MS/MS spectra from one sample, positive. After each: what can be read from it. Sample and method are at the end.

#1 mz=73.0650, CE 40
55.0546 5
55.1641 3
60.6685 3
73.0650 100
Composition C4H9O+; not identified further. Possibly formed in the source. RT = 1259 s

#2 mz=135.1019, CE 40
64.6040 45
73.0648 100 C4H9O+ (C2H6O2 lost)
83.2519 45
Composition C6H15O3+; not identified further. This ion alone may not settle the call. Estimated probability 0.97. RT = 1258 s

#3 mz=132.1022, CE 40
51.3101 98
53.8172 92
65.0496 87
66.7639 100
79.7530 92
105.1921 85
Best ion formula, uncertain: C6H14NO2+. This ion alone may not settle the call. Some main peaks are unassigned, so the spectrum may be mixed. RT = 1279 s

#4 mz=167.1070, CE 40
79.0545 32 C6H7+ (C4H8O2 lost)
81.0699 22 C6H9+ (C4H6O2 lost)
83.0492 27 C5H7O+ (C5H8O lost)
89.0600 50
93.0701 30 C7H9+ (C3H6O2 lost)
95.0495 19 C6H7O+ (C4H8O lost)
107.0495 25 C7H7O+ (C3H8O lost)
107.0859 95 C8H11+ (C2H4O2 lost)
109.0651 52 C7H9O+ (C3H6O lost)
121.1012 50 C9H13+ (CH2O2 lost)
149.0233 64
149.0965 41 C10H13O+ (H2O lost)
151.0970 48
167.1064 100 C10H15O2+ (precursor)
C10H15O2+; most likely C10H14O2 as [M+H]+. No structure assigned. Estimated probability 0.86. RT = 1258 s

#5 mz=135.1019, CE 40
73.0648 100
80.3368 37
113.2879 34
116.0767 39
Composition C6H15O3+; not identified further. This ion alone may not settle the call. Some main peaks are unassigned, so the spectrum may be mixed. RT = 1247 s

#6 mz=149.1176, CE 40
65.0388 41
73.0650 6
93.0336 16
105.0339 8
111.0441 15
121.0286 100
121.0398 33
Best ion formula, uncertain: C7H17O3+. The spectrum may be mixed. RT = 1257 s

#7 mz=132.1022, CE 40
57.4836 49
88.0758 100 C4H10NO+ (C2H4O lost)
Composition C6H14NO2+; not identified further. This scan alone may not settle the call. Estimated probability 0.97. RT = 1247 s

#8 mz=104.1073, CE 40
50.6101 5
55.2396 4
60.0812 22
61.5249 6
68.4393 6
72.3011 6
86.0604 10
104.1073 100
Likely Choline, C[N+](C)(C)CCO or a close isomer (C5H14NO, [M]+). The spectrum may be mixed. RT = 1252 s

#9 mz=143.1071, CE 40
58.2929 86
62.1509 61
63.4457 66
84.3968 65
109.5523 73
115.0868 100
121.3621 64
Composition C8H15O2+; not identified further. This scan alone may not settle the call. RT = 1253 s

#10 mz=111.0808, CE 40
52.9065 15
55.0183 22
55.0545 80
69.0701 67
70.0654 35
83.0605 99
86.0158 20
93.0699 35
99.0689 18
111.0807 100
Neutral losses: H2O to 93.0699, C2H2O to 69.0701. By mass alone: 93.0699 C7H9+, 83.0605 C4H7N2+, 70.0654 C4H8N+, 69.0701 C5H9+, 55.0545 C4H7+, 55.0183 C3H3O+. The spectrum may be mixed. RT = 1256 s

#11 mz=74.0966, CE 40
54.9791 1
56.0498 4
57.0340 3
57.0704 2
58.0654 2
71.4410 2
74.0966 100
C4H12N+; most likely C4H11N as [M+H]+. No structure assigned. The spectrum may be mixed. RT = 1253 s

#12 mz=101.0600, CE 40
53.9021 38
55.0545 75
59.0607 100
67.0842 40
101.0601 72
Composition C5H9O2+; not identified further. RT = 1258 s

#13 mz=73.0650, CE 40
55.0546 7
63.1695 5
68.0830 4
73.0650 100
Composition C4H9O+; not identified further. Possibly formed in the source. RT = 1248 s

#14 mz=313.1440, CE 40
56.0499 3
91.0545 100 C7H7+
105.0452 4
148.1123 3
149.0237 38 C8H5O3+ (C11H16O lost)
164.1076 2
165.1389 4
176.1075 3
193.1341 13
221.1302 2
239.1381 3
295.1667 2
Best ion formula, uncertain: C19H21O4+. This ion alone may not settle the call. Estimated probability 0.72. RT = 1282 s

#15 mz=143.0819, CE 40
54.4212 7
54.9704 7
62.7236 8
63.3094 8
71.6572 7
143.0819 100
Best ion formula, uncertain: C6H11N2O2+. This scan alone may not settle the call. The spectrum may be mixed. RT = 1256 s

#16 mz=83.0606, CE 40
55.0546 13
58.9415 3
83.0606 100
Composition C4H7N2+; not identified further. This scan alone may not settle the call. RT = 1249 s

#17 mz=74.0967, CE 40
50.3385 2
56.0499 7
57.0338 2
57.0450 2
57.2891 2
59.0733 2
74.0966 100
C4H12N+; most likely C4H11N as [M+H]+. No structure assigned. The spectrum may be mixed. RT = 1286 s

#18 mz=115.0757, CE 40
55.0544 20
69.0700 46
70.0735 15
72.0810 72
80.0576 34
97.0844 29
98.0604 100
C6H11O2+; most likely C6H10O2 as [M+H]+. No structure assigned. The spectrum may be mixed. RT = 1250 s

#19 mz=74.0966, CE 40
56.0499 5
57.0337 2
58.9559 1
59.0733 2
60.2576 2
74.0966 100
C4H12N+; most likely C4H11N as [M+H]+. No structure assigned. The spectrum may be mixed. RT = 1274 s

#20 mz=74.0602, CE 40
56.0499 3 C3H6N+ (H2O lost)
57.0449 1
70.4172 1
74.0602 100 C3H8NO+ (precursor)
C3H8NO+; most likely C3H7NO as [M+H]+. No structure assigned. Estimated probability 0.98. RT = 1257 s.
Ranked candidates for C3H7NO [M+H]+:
0.14 N-Methylacetamide, CNC(C)=O
0.08 Dimethylformamide, CN(C)C=O
0.05 Oxazolidine, C1COCN1
0.05 Acetone oxime, CC(C)=NO
0.04 Propanamide, CCC(N)=O
0.64 other

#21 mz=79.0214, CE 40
61.0110 17 C2H5S+ (H2O lost)
62.0188 4
62.9902 3 CH3OS+ (CH4 lost)
63.9980 54
79.0214 100 C2H7OS+ (precursor)
Likely Dimethyl sulfoxide, C[S+](C)[O-] or a close isomer (C2H6OS, [M+H]+). Estimated probability 0.87. RT = 1256 s.
Ranked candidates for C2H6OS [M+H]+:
0.45 Dimethyl sulfoxide, C[S+](C)[O-]
0.55 other

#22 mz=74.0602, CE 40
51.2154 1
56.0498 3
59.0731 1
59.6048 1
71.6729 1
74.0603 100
C3H8NO+; most likely C3H7NO as [M+H]+. No structure assigned. The spectrum may be mixed. RT = 1278 s

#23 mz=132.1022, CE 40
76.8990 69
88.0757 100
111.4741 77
Composition C6H14NO2+; not identified further. This ion alone may not settle the call. Some main peaks are unassigned, so the spectrum may be mixed. RT = 1257 s

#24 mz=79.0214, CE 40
61.0110 18 C2H5S+ (H2O lost)
62.0187 6
62.9902 2
63.9981 53
79.0215 100 C2H7OS+ (precursor)
Likely Dimethyl sulfoxide, C[S+](C)[O-] or a close isomer (C2H6OS, [M+H]+). Estimated probability 0.87. RT = 1278 s.
Ranked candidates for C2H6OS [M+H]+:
0.45 Dimethyl sulfoxide, C[S+](C)[O-]
0.55 other

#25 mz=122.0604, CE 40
56.0498 11 C3H6N+ (C4H2O lost)
94.0652 10 C6H8N+ (CO lost)
95.0492 18 C6H7O+ (HCN lost)
104.0710 17
122.0603 100 C7H8NO+ (precursor)
C7H8NO+; most likely C7H7NO as [M+H]+. No structure assigned. Estimated probability 0.85. The spectrum may be mixed. RT = 1248 s.
Ranked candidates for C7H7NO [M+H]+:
0.15 Benzamide, NC(=O)c1ccccc1
0.05 Formanilide, O=CNc1ccccc1
0.80 other

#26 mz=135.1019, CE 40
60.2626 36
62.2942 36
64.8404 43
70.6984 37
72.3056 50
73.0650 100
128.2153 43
Composition C6H15O3+; not identified further. This scan alone may not settle the call. Some main peaks are unassigned, so the spectrum may be mixed. RT = 1279 s

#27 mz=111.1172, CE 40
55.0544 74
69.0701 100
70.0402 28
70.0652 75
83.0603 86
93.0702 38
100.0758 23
Neutral losses: C3H6 to 69.0701, C4H8 to 55.0544. By mass alone: 69.0701 C5H9+, 55.0544 C4H7+. The spectrum may be mixed. RT = 1251 s

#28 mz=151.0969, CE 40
67.0546 3
73.0653 3
81.0448 3
81.0703 4
89.0600 100 C4H9O2+ (C2H6O2 lost)
91.0542 3
93.0702 9
95.0857 3
105.0704 2
107.0859 6
109.0652 3
109.1016 5
133.1016 6
151.0990 4
Tentatively Triethylene glycol, OCCOCCOCCO or a related isomer (C6H14O4, [M+H]+). Estimated probability 0.51. RT = 1249 s.
Ranked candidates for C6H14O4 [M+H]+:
0.46 Triethylene glycol, OCCOCCOCCO
0.54 other

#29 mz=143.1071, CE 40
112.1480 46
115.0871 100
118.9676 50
Composition C8H15O2+; not identified further. RT = 1287 s

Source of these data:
Instrument: Thermo Q Exactive HF-X Orbitrap
Study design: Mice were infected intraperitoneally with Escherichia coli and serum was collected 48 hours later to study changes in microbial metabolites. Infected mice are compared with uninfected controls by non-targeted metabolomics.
Sample metadata: run type: pooled QC; method: positive ion data-dependent MS/MS; chromatography: HILIC; SeQuant ZIC- pHILIC (150 x 2.1mm,5um); material: Blood (serum)
Project: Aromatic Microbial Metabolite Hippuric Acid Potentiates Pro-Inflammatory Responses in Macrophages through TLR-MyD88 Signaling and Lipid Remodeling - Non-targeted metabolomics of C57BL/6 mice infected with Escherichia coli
